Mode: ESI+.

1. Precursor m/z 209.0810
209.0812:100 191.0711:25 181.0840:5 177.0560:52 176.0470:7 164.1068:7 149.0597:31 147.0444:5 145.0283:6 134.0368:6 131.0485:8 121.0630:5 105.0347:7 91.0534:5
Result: Ion formula C11H13O4+; adduct and structure open. This scan alone may not settle the call. RT 3.0 min.

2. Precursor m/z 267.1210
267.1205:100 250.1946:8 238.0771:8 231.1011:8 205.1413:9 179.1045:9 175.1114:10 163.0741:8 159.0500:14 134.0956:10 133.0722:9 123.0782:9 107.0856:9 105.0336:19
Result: Ion formula probably C12H20NaO5+. This ion alone may not settle the call. RT 3.1 min.

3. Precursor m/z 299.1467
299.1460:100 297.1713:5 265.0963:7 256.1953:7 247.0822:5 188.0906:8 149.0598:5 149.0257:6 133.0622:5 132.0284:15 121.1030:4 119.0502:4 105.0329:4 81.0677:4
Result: By mass alone: 105.0329 C7H5O+. Often a marker: 105.0329 (benzoyl); isomers are possible. No formula scored well. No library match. RT 3.3 min.

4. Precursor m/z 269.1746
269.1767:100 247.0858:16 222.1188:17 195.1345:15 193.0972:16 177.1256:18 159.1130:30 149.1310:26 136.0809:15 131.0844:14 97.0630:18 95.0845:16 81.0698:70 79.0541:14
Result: By mass alone: 81.0698 C6H9+, 79.0541 C6H7+. No formula scored well. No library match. RT 3.4 min.

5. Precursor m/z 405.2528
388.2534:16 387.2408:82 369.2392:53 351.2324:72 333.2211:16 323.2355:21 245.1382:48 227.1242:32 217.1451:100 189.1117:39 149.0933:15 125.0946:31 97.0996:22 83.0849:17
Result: Neutral losses: H2O to 387.2408. By mass alone: 83.0849 C6H11+. No formula scored well. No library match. RT 3.5 min.

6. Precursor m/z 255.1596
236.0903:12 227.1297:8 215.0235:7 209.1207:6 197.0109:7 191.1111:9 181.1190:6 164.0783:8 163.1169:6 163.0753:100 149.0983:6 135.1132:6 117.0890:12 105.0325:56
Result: Ion formula probably C14H23O4+. This scan alone may not settle the call. Some main peaks are unassigned, so the spectrum may be mixed. RT 3.6 min.

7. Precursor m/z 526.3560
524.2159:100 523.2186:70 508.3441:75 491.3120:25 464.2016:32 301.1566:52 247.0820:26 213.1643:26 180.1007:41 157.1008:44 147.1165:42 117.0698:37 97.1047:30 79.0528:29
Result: Ion formula C29H52NO5S+; adduct and structure open. This scan alone may not settle the call. RT 3.8 min.

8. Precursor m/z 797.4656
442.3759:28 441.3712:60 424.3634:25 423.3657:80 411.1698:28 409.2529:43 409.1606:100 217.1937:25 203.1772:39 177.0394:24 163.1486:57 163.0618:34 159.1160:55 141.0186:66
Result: Ion formula C42H69O14+; adduct and structure open. This scan alone may not settle the call. RT 4.1 min.

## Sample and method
Sample origin: Homo sapiens
Instrument: maXis
Preparation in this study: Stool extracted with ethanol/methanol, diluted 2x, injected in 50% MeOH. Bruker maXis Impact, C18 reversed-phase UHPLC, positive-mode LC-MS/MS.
Extract: 90% EtOH
Treatment: antibiotic use within <1 month
Material: stool
Clinical group: vaginal birth
Project: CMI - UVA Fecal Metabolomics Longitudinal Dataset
